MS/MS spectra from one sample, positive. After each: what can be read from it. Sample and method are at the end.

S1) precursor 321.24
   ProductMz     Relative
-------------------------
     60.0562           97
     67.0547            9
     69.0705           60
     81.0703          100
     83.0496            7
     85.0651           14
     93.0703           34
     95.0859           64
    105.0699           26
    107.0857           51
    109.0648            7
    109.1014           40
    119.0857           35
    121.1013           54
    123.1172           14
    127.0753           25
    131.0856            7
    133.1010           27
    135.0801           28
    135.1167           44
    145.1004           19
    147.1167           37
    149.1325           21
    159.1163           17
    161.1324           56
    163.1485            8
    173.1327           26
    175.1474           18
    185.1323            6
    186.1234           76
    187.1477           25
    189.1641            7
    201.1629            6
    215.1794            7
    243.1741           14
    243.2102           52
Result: By mass alone: 127.0753 C7H11O2+, 119.0857 C9H11+, 109.1014 C8H13+, 109.0648 C7H9O+, 107.0857 C8H11+, 105.0699 C8H9+, 95.0859 C7H11+, 93.0703 C7H9+, 85.0651 C5H9O+, 83.0496 C5H7O+, 81.0703 C6H9+, 69.0705 C5H9+, 67.0547 C5H7+. Retention time: 3.7 min.

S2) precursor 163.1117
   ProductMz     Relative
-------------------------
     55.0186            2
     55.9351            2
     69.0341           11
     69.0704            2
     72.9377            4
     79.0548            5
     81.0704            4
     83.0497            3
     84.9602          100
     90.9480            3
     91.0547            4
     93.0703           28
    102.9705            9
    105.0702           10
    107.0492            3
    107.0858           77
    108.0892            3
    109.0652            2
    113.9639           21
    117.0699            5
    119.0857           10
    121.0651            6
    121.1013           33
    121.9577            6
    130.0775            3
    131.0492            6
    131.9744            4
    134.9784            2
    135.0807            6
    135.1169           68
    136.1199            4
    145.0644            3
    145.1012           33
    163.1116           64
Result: By mass alone: 135.0807 C9H11O+, 121.0651 C8H9O+, 119.0857 C9H11+, 107.0858 C8H11+, 105.0702 C8H9+, 93.0703 C7H9+, 69.0341 C4H5O+. Retention time: 3.7 min.

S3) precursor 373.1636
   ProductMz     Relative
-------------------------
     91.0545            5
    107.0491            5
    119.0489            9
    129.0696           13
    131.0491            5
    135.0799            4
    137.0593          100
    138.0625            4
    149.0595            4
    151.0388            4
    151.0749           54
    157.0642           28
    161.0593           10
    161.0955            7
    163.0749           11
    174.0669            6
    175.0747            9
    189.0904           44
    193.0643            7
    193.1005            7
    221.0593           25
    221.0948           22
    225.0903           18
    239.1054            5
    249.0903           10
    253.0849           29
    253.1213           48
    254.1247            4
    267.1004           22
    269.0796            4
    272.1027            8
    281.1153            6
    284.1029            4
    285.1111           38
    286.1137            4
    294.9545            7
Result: By mass alone: 129.0696 C10H9+, 107.0491 C7H7O+, 91.0545 C7H7+. Retention time: 3.6 min.

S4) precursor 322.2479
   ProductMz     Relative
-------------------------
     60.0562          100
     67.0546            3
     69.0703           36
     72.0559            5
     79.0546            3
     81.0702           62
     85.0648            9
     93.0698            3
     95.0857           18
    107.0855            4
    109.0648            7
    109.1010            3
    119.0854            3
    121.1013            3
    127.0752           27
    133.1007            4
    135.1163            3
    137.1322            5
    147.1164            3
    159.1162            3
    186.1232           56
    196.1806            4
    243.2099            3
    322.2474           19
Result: By mass alone: 109.0648 C7H9O+, 95.0857 C7H11+, 85.0648 C5H9O+, 81.0702 C6H9+, 69.0703 C5H9+. Retention time: 3.7 min.

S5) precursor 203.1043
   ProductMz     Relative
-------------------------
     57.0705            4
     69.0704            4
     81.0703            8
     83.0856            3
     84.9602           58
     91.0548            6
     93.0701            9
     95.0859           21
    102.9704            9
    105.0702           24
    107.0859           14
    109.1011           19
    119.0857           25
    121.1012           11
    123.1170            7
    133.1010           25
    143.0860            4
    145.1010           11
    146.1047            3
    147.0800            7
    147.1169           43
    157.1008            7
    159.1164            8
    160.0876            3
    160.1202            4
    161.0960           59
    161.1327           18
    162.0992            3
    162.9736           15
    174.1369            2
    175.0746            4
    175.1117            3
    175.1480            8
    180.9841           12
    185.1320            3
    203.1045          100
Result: By mass alone: 119.0857 C9H11+, 109.1011 C8H13+, 107.0859 C8H11+, 105.0702 C8H9+, 95.0859 C7H11+, 93.0701 C7H9+, 91.0548 C7H7+, 81.0703 C6H9+, 69.0704 C5H9+, 57.0705 C4H9+. Retention time: 3.7 min.

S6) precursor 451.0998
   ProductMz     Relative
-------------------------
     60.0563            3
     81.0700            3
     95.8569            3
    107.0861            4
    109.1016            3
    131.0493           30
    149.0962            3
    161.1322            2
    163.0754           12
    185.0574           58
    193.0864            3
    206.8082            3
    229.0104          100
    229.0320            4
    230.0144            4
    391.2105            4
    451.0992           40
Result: Unknown. Retention time: 3.6 min.

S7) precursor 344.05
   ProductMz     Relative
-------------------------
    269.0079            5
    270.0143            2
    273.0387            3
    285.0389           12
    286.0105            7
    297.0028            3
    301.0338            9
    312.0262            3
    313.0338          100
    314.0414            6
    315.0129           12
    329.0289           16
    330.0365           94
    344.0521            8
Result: Unassigned. Retention time: 3.6 min.

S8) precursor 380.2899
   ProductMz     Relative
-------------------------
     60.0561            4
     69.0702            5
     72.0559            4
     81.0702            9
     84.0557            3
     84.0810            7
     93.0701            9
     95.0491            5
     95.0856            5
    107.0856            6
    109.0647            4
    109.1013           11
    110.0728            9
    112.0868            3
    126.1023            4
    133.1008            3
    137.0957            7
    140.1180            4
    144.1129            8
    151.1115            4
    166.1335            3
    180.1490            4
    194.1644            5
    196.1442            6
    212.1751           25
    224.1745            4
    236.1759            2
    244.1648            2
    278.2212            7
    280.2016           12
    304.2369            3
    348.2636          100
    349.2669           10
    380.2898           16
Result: By mass alone: 144.1129 C6H14N3O+, 109.1013 C8H13+, 107.0856 C8H11+, 95.0856 C7H11+, 93.0701 C7H9+, 84.0810 C5H10N+, 81.0702 C6H9+, 69.0702 C5H9+. Retention time: 3.7 min.

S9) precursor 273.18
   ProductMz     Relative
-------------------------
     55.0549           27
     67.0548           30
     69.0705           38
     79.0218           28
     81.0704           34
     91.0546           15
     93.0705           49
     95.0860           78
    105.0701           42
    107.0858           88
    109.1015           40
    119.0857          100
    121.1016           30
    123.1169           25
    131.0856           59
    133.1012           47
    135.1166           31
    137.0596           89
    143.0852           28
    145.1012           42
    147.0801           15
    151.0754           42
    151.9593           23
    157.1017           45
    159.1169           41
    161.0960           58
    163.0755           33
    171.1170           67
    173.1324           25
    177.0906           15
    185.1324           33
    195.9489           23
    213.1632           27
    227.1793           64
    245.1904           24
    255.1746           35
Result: By mass alone: 109.1015 C8H13+, 107.0858 C8H11+, 95.0860 C7H11+, 93.0705 C7H9+, 81.0704 C6H9+, 69.0705 C5H9+, 67.0548 C5H7+, 55.0549 C4H7+. Retention time: 3.7 min.

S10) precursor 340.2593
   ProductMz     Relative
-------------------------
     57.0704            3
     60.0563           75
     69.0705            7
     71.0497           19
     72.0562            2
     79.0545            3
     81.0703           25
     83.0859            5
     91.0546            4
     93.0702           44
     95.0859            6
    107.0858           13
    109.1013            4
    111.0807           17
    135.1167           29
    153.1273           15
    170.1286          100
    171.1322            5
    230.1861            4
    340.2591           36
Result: By mass alone: 170.1286 C8H16N3O+, 111.0807 C7H11O+, 107.0858 C8H11+, 95.0859 C7H11+, 93.0702 C7H9+, 81.0703 C6H9+, 71.0497 C4H7O+, 69.0705 C5H9+. Retention time: 3.7 min.

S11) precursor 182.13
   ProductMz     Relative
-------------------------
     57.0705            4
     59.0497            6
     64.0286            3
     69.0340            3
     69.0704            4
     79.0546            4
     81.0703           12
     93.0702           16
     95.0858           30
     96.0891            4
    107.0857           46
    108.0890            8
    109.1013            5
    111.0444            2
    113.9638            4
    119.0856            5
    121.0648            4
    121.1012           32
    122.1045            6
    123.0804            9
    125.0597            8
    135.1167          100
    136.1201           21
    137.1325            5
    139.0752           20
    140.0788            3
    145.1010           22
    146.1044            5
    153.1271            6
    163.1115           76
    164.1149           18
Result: By mass alone: 125.0597 C7H9O2+, 123.0804 C8H11O+, 109.1013 C8H13+, 107.0857 C8H11+, 95.0858 C7H11+, 93.0702 C7H9+, 81.0703 C6H9+, 59.0497 C3H7O+. Retention time: 3.7 min.

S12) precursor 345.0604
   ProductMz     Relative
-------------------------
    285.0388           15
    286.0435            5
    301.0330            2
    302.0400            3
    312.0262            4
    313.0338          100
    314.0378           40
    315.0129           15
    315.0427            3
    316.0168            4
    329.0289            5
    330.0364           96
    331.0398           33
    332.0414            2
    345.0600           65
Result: Unknown. Retention time: 3.6 min.

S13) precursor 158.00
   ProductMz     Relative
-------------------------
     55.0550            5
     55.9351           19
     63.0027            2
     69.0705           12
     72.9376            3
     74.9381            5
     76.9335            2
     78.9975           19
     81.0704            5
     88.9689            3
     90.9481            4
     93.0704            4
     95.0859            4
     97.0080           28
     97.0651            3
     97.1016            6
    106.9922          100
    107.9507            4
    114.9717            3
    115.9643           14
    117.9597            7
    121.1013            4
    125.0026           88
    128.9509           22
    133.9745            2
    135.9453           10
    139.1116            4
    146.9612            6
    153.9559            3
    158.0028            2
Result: Reads as inorganic or metal-containing ion. Retention time: 3.7 min.

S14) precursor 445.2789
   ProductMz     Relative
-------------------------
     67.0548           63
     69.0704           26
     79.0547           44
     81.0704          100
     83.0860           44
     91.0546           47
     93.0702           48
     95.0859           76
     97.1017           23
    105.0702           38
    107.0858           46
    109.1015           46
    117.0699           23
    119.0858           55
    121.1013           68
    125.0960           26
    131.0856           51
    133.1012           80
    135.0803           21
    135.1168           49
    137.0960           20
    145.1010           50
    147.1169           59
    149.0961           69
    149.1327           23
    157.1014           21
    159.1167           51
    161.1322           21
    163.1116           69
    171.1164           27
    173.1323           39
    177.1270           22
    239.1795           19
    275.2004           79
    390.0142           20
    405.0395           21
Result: By mass alone: 173.1323 C13H17+, 157.1014 C12H13+, 131.0856 C10H11+, 119.0858 C9H11+, 117.0699 C9H9+, 109.1015 C8H13+, 107.0858 C8H11+, 105.0702 C8H9+, 97.1017 C7H13+, 95.0859 C7H11+, 93.0702 C7H9+, 91.0546 C7H7+, 83.0860 C6H11+, 81.0704 C6H9+, 79.0547 C6H7+, 69.0704 C5H9+, 67.0548 C5H7+. Retention time: 3.6 min.

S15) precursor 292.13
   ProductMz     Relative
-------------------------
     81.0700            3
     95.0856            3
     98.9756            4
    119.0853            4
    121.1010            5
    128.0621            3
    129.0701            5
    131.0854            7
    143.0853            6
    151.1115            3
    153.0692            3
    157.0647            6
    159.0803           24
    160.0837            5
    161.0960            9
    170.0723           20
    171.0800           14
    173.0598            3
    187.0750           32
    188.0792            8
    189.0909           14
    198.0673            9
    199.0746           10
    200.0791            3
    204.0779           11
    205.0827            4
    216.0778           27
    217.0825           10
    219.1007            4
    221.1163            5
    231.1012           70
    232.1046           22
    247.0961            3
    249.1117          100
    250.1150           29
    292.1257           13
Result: Probably not a sample metabolite as such: calcium adduct ion, CaC10H24N2O5+. Retention time: 3.6 min.

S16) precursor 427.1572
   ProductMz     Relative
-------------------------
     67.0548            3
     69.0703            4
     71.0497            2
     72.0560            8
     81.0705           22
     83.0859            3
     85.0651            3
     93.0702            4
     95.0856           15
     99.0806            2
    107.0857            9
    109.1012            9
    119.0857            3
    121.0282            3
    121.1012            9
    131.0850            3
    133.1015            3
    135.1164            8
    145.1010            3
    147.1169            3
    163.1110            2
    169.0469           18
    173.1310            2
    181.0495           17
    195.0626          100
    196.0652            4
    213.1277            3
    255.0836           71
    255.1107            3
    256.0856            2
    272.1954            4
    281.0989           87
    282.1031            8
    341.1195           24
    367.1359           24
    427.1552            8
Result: By mass alone: 109.1012 C8H13+, 107.0857 C8H11+, 95.0856 C7H11+, 81.0705 C6H9+, 72.0560 C2H6N3+. Retention time: 3.7 min.

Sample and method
Source: Euphorbiaceae
Mass spectrometer: Q-Exactive Plus
Preparation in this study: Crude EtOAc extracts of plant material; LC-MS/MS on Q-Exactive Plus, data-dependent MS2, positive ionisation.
Material: plant crude extract
Method: Q-Exactive Plus, ddMS2, positive mode
Setting: New Caledonia
Extract: ethyl acetate
Data set: New Caledonian Euphorbiaceae part2
